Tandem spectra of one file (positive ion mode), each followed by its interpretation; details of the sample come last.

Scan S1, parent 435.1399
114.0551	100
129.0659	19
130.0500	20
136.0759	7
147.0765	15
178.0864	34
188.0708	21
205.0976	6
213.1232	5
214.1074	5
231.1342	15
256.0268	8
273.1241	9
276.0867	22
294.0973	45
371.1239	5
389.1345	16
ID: Neutral losses: CH2O2 to 389.1345. Tentative formulas, best first: C20H23N2O9+ 0.84; C21H27N2O4S2+ 0.11. If right, neutral C20H22N2O9, [M+H]+. If C20H23N2O9+: fragments: 389.1345 C19H21N2O7+, 371.1239 C19H19N2O6+, 294.0973 C14H16NO6+, 276.0867 C14H14NO5+, 273.1241 C15H17N2O3+, 214.1074 C10H16NO4+, 213.1232 C10H17N2O3+, 205.0976 C11H13N2O2+, 188.0708 C11H10NO2+, 178.0864 C10H12NO2+, 147.0765 C5H11N2O3+, 136.0759 C8H10NO+, 130.0500 C5H8NO3+, 129.0659 C5H9N2O2+, 114.0551 C5H8NO2+. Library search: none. RT = 59 s

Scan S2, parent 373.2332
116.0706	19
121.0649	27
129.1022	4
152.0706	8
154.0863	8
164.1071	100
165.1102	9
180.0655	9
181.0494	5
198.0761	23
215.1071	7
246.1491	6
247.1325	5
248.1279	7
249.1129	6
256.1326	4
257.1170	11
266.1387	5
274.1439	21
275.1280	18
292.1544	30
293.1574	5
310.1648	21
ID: By mass alone: 164.1071 C10H14NO+, 154.0863 C8H12NO2+, 152.0706 C8H10NO2+, 121.0649 C8H9O+, 116.0706 C5H10NO2+. Tentative formulas, best first: C18H33N2O6+ 0.25. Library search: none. RT = 98 s

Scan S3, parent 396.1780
112.0870	26	C5H10N3+
113.0903	9
114.1027	7	C5H12N3+
115.0866	31	C5H11N2O+
116.0900	11
137.0234	10	C7H5O3+
138.0266	6
154.0500	11	C7H8NO3+
155.0532	8
157.1085	10
158.1125	5
233.0926	5	C12H13N2O3+ (loss of C6H13NO4)
233.1117	6
234.0958	6
241.1299	5
242.1338	5	C7H20N3O6+ (loss of C11H6O)
248.1032	4	C12H14N3O3+ (loss of C6H12O4)
249.1071	7	C9H17N2O6+ (loss of C9H9NO)
251.1027	23	C12H15N2O4+ (loss of C6H11NO3)
252.1063	43
253.1083	10
258.1562	64
259.1601	81
260.1615	16
266.1339	5	C9H20N3O6+ (loss of C9H6O)
276.0980	12	C13H14N3O4+ (loss of C5H12O3)
277.1016	31	C10H17N2O7+ (loss of C8H9N)
278.1037	9
293.1244	37	C15H19NO5+•
294.1280	100	C10H20N3O7+ (loss of C8H6)
295.1300	26
377.1650	4
396.1777	55	C18H26N3O7+ precursor
ID: Likely formula C18H25N3O7 ([M+H]+, ion C18H26N3O7+). This scan alone may not settle the call. RT = 101 s.
Chance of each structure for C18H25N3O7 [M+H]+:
- Thr-Glu-Phe, CC(O)C(N)C(=O)NC(CCC(=O)O)C(=O)NC(Cc1ccccc1)C(=O)O, p=0.47
- Glu-Thr-Phe, CC(O)C(NC(=O)C(N)CCC(=O)O)C(=O)NC(Cc1ccccc1)C(=O)O, p=0.05
- none of these, p=0.48

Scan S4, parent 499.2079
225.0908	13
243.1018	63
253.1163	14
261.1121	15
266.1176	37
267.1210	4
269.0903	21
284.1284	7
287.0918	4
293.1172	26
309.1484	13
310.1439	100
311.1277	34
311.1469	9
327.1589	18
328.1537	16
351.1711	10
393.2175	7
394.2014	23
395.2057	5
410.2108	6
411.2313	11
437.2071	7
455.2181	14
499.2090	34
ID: Neutral losses: CO2 to 455.2181. Tentative formulas, best first: C26H31N2O8+ 0.52. If C26H31N2O8+: fragments: 455.2181 C25H31N2O6+, 437.2071 C25H29N2O5+, 394.2014 C24H28NO4+, 393.2175 C24H29N2O3+, 351.1711 C21H23N2O3+, 328.1537 C19H22NO4+, 327.1589 C20H23O4+, 311.1277 C19H19O4+, 310.1439 C19H20NO3+, 309.1484 C20H21O3+, 293.1172 C19H17O3+, 287.0918 C16H15O5+, 284.1284 C17H18NO3+, 266.1176 C17H16NO2+, 261.1121 C15H17O4+, 243.1018 C15H15O3+, 225.0908 C15H13O2+. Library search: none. RT = 53 s

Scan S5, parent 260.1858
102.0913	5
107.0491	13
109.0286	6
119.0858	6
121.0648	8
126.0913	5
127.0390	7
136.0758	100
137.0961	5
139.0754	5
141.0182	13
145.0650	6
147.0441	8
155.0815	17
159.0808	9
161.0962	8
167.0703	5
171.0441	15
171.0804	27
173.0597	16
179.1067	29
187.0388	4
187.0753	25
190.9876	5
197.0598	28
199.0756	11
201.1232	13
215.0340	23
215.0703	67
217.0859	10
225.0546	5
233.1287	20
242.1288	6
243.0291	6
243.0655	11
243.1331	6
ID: Ion formula probably C13H26NO4+. Some main peaks are unassigned, so the spectrum may be mixed. RT = 93 s

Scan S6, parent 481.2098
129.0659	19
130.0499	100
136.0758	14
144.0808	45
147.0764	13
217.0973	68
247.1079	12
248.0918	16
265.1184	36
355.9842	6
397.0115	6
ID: By mass alone: 147.0764 C5H11N2O3+, 144.0808 C10H10N+, 136.0758 C8H10NO+, 130.0499 C5H8NO3+, 129.0659 C5H9N2O2+. Formula: undetermined. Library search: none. RT = 106 s

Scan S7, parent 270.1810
126.0914	7	C7H12NO+ (loss of C6H12N2O2)
136.0758	11	C8H10NO+ (loss of C5H14N2O2)
183.1493	4	C10H19N2O+ (loss of C3H5NO2)
210.1602	7	C11H20N3O+ (loss of C2H4O2)
211.1442	94	C11H19N2O2+ (loss of C2H5NO)
212.1479	4
228.1708	77	C11H22N3O2+ (loss of C2H2O)
229.1745	5
270.1813	100	C13H24N3O3+ precursor
ID: Likely formula C13H23N3O3 ([M+H]+, ion C13H24N3O3+). Class: Carboxylic acids and derivatives. RT = 102 s.
Chance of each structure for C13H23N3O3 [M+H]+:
- CC(=O)NCCCCC1NC(=O)C(C(C)C)NC1=O (in silico), p=0.16
- none of these, p=0.84

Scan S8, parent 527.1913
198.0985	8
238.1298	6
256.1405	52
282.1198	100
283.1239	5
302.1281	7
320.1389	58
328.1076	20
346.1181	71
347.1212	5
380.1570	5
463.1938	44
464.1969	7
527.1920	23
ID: Formula: undetermined. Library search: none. RT = 79 s

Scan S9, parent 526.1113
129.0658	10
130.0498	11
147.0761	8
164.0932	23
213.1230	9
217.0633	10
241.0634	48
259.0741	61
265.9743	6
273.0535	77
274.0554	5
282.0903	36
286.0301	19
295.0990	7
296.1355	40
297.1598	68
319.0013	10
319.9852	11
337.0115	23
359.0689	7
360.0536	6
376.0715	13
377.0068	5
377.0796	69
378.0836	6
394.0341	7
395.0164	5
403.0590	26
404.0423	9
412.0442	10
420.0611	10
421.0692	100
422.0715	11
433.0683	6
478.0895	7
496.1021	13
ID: Neutral losses: CH2O to 496.1021. By mass alone: 147.0761 C5H11N2O3+, 130.0498 C5H8NO3+, 129.0658 C5H9N2O2+. Formula: undetermined. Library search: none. RT = 59 s

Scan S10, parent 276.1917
101.0710	8	C4H9N2O+ (loss of C8H17NO3)
102.0914	10	C5H12NO+ (loss of C7H14N2O3)
129.0659	89	C5H9N2O2+ (loss of C7H17NO2)
130.0499	100	C5H8NO3+ (loss of C7H18N2O)
147.0764	78	C5H11N2O3+ (loss of C7H15NO)
185.1285	5	C9H17N2O2+ (loss of C3H9NO2)
213.1234	18	C10H17N2O3+ (loss of C2H9NO)
214.1074	30
231.1340	65	C10H19N2O4+ (loss of C2H7N)
ID: [M+NH4]+ of C12H22N2O4; a weak lead is Gln-C7:0, CCCCCCC(=O)NC(CCC(N)=O)C(=O)O or something close to it. Class: Carboxylic acids and derivatives. RT = 52 s.
Chance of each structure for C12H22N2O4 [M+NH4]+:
- Gln-C7:0, CCCCCCC(=O)NC(CCC(N)=O)C(=O)O, p=0.31
- none of these, p=0.69

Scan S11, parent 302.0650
170.0228	100	C5H5ClN5+ (loss of C5H8O4)
261.1234	14
302.0652	14	C10H13ClN5O4+ precursor
ID: [M+H]+ of C10H12ClN5O4; best candidate, uncertain: 2-Chloroadenosine, Nc1nc(Cl)nc2c1ncn2C1OC(CO)C(O)C1O. RT = 90 s.
Chance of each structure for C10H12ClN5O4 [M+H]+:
- 2-Chloroadenosine, Nc1nc(Cl)nc2c1ncn2C1OC(CO)C(O)C1O, p=0.56
- 9-(b-Arabinofuranosyl)-8-chloroadenine, Nc1ncnc2c1nc(Cl)n2C1OC(CO)C(O)C1O, p=0.12
- none of these, p=0.32

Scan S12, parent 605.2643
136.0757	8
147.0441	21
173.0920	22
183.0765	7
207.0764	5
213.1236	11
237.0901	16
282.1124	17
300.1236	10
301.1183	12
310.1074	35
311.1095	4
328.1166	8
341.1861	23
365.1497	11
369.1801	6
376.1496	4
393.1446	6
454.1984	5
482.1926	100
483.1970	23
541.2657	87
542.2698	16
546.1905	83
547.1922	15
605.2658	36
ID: Neutral losses: C3H9N to 546.1905. By mass alone: 173.0920 C7H13N2O3+. Tentative formulas, best first: C35H39F2N2O3S+ 0.36. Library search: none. RT = 97 s

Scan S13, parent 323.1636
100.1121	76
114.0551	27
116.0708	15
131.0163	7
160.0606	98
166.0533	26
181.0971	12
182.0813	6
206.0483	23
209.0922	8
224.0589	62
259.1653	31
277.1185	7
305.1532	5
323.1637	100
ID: Tentative formulas, best first: C13H27N2O5S+ 0.64. If right, neutral C13H26N2O5S, [M+H]+. If C13H27N2O5S+: fragments: 305.1532 C13H25N2O4S+, 259.1653 C12H23N2O4+, 224.0589 C7H14NO5S+, 209.0922 C10H13N2O3+, 206.0483 C7H12NO4S+, 166.0533 C5H12NO3S+, 160.0606 C6H10NO4+, 131.0163 C5H7O2S+, 116.0708 C5H10NO2+, 114.0551 C5H8NO2+, 100.1121 C6H14N+. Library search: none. RT = 46 s

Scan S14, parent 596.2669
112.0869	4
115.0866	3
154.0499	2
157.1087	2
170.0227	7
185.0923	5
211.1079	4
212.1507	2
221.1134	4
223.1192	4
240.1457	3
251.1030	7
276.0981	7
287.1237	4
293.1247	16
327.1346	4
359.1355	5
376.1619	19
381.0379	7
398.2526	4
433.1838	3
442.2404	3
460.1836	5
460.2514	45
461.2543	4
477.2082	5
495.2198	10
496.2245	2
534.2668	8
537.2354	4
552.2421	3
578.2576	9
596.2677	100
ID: Neutral losses: H2O to 578.2576. By mass alone: 115.0866 C5H11N2O+. Tentative formulas, best first: C24H42N3O14+ 0.43. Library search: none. RT = 102 s

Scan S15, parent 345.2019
107.0492	17	C7H7O+
111.0805	8	C7H11O+
116.0706	13	C5H10NO2+
121.0285	12	C7H5O2+
121.0648	100	C8H9O+
135.0802	9	C9H11O+
152.0706	42	C8H10NO2+ (loss of C8H19NO4)
153.0546	9	C8H9O3+ (loss of C8H20N2O3)
154.0863	32	C8H12NO2+ (loss of C8H17NO4)
156.0656	8	C7H10NO3+ (loss of C9H19NO3)
170.0813	17	C8H12NO3+ (loss of C8H17NO3)
180.0654	36	C9H10NO3+ (loss of C7H19NO3)
181.0495	27	C9H9O4+ (loss of C7H20N2O2)
187.1118	7	C13H15O+ (loss of C3H14N2O5)
197.0961	11	C14H13O+ (loss of C2H16N2O5)
198.0761	92	C9H12NO4+ (loss of C7H17NO2)
210.1125	17	C11H16NO3+ (loss of C5H13NO3)
211.1117	9	C15H15O+ (loss of CH14N2O5)
215.1069	22	C14H15O2+ (loss of C2H14N2O4)
216.0869	9	C9H14NO5+ (loss of C7H15NO)
228.1231	12	C11H18NO4+ (loss of C5H11NO2)
229.1225	14	C15H17O2+ (loss of CH12N2O4)
246.1488	15	C15H20NO2+ (loss of CH9NO4)
247.1329	16	C15H19O3+ (loss of CH10N2O3)
248.1281	30	C14H18NO3+ (loss of C2H11NO3)
249.1122	19	C14H17O4+ (loss of C2H12N2O2)
256.1331	22	C16H18NO2+ (loss of H11NO4)
257.1172	31
266.1387	8	C14H20NO4+ (loss of C2H9NO2)
274.1438	75	C16H20NO3+ (loss of H9NO3)
275.1277	50
280.1549	7	C15H22NO4+ (loss of CH7NO2)
292.1544	85	C16H22NO4+ (loss of 2 H2O + NH3)
293.1408	9
293.1577	8
310.1649	50	C16H24NO5+ (loss of H2O + NH3)
ID: Likely formula C16H25NO6 ([M+NH4]+, ion C16H29N2O6+). RT = 95 s

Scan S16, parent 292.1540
107.0491	1	C7H7O+ (loss of C9H15NO3)
112.0394	1	C5H6NO2+ (loss of C11H16O2)
113.0233	1	C5H5O3+ (loss of C11H17NO)
119.0492	1	C8H7O+ (loss of C8H15NO3)
120.0807	1	C8H10N+ (loss of C8H12O4)
130.0652	6	C9H8N+ (loss of C7H14O4)
135.0440	4	C8H7O2+ (loss of C8H15NO2)
135.0803	1	C9H11O+ (loss of C7H11NO3)
140.0342	3	C6H6NO3+ (loss of C10H16O)
141.0183	8	C6H5O4+ (loss of C10H17N)
152.0707	2	C8H10NO2+ (loss of C8H12O2)
152.1071	1	C9H14NO+ (loss of C7H8O3)
157.0647	1	C11H9O+ (loss of C5H13NO3)
158.0599	1	C10H8NO+ (loss of C6H14O3)
173.0597	1	C11H9O2+ (loss of C5H13NO2)
194.0815	1	C10H12NO3+ (loss of C6H10O)
201.0543	3
201.1021	4
215.1069	2	C14H15O2+ (loss of C2H7NO2)
221.9975	1
227.9382	3
228.1229	2	C11H18NO4+ (loss of C5H4)
245.9474	1
247.0605	3
247.1079	16
250.9545	2
251.1008	2
257.1171	2	C16H17O3+ (loss of H2O + NH3)
274.1438	11	C16H20NO3+ (loss of H2O)
275.0531	1
275.1472	1
292.1543	100	C16H22NO4+ precursor
ID: Ion formula probably C16H22NO4+. RT = 80 s

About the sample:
Organism: Streptomyces sp.
Acquired on: Q Exactive
Study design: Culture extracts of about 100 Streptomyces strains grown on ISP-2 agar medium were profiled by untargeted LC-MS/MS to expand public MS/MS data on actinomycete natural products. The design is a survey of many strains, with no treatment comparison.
Extract: methanol
Time: 14 days
Medium: ISP-2 agar
Method: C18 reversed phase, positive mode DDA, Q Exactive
Material: culture extract
Title: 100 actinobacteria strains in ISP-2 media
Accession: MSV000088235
